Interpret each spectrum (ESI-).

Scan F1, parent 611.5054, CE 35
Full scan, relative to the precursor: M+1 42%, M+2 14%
279.232/999(C18H31O2-)  295.226/26
Call: Ion C40H67O4-, likely [M-H]- of C40H68O4; structure open. Class: Fatty Acyls. Confidence 0.81. tR 2.6 min.
Ranked candidates for C40H68O4 [M-H]-: CCCCCC=CCC=CCC=CC(CCCCCCCC(=O)O)OC(=O)CCCCCCCC=CCC=CCCCCC: 30%; CCCCCC=CCC=CCCCCCCCC(=O)OCC=CCOC(=O)CCCCCCCC=CCC=CCCCCC: 9%; CCC=CCC=CCC=CCC=CCCCCCCCCC(=O)OC(C=CCCCCCCCC)CCCCCCC(=O)O: 8%; CCC=CCC=CCC=CCCCCCCCCCC(=O)OC(C=CCC=CCCCCC)CCCCCCCCC(=O)O: 4%; none of these: 49%

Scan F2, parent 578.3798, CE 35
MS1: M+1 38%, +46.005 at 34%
96.959/107  96.998/70  168.823/102  184.042/82  204.760/90
279.232/559(C18H31O2-)  283.263/999(C18H35O2-)  359.413/96  466.698/94  578.381/975(precursor)
Call: Ion formula probably C29H57NO8P-. A better scan would help confirm this. Confidence 0.73. tR 2.6 min.

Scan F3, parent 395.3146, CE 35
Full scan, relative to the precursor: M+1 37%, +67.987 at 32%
77.999/39  82.096/44  95.933/41  97.050/37  99.052/45
107.898/49  113.060/104(C6H9O2-)  131.071/419(C6H11O3-)  161.115/40  174.955/59
197.188/43  217.870/42  281.247/999(C18H33O2-)  343.655/37  395.316/127(precursor)
Call: Ion formula probably C24H43O4-. A better scan would help confirm this. Confidence 0.85. tR 2.6 min.
Ranked candidates for C24H44O4 [M-H]-: 3-[(Z)-octadec-9-enoyl]oxyhexanoic acid, CCCCCCCCC=CCCCCCCCC(=O)OC(CCC)CC(=O)O: 7%; 3,3-dimethyl-2-[(Z)-octadec-9-enoyl]oxybutanoic acid, CCCCCCCCC=CCCCCCCCC(=O)OC(C(=O)O)C(C)(C)C: 6%; none of these: 87%

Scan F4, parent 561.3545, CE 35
111.048/121  120.886/108  125.096/151(C8H13O-)  137.886/129  187.096/175(C9H15O4-)
243.122/240(C12H19O5-)  279.232/263(C18H31O2-)  280.235/231  281.236/175  281.249/177(C18H33O2-)
301.149/111  525.378/999(C30H53O7- (HCl lost))  537.555/127
Call: Ion formula probably C30H54ClO7-. The spectrum may be mixed. tR 2.6 min.

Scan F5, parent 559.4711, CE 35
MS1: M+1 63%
112.985/125  140.174/36  234.804/38  260.282/35  279.232/999(C18H31O2-)
305.181/37  341.727/37  373.418/41  503.162/37  559.478/52
Call: Ion formula probably C36H63O4-. Confidence 0.59. tR 2.7 min.

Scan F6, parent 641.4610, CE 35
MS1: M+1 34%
125.097/741(C8H13O-)  159.102/305(C8H15O3-)  171.101/127(C9H15O3-)  182.991/90  186.820/94
187.097/359(C9H15O4-)  223.026/85(C10H7O6-)  243.122/153(C12H19O5-)  255.232/434(C16H31O2-)  261.133/144(C12H21O6-)
267.214/243  311.203/325  311.222/153(C18H31O4-)  311.788/93  327.198/106
391.232/87(C19H35O8-)  403.232/224(C20H35O8-)  416.174/101  438.001/86  449.168/94
463.272/842  499.362/310(C28H51O7-)  505.319/728  595.369/731  641.461/999(precursor)
Call: Composition C36H65O9-; not identified further. Class: Fatty Acyls. Confidence 0.99. tR 2.7 min.

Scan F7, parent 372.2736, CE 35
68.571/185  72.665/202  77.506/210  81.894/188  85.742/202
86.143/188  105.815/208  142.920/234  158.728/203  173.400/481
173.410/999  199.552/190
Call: Ion formula probably C20H38NO5-. A better scan would help confirm this. Much of the strong signal is not assigned to this ion. tR 2.7 min.

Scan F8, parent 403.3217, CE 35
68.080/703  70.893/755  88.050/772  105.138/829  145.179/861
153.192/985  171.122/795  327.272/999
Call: Ion formula probably C26H43O3-. This ion alone may not settle the call. Much of the strong signal is not assigned to this ion. The spectrum may be mixed. tR 2.8 min.

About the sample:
Acquired on: Obitrap ID-X Tribrid
Study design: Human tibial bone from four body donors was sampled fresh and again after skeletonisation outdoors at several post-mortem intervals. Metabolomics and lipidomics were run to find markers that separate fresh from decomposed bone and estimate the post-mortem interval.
Method: HILIC, negative ESI, metabolomics
Run type: pooled QC
This injection: material: Bone
Data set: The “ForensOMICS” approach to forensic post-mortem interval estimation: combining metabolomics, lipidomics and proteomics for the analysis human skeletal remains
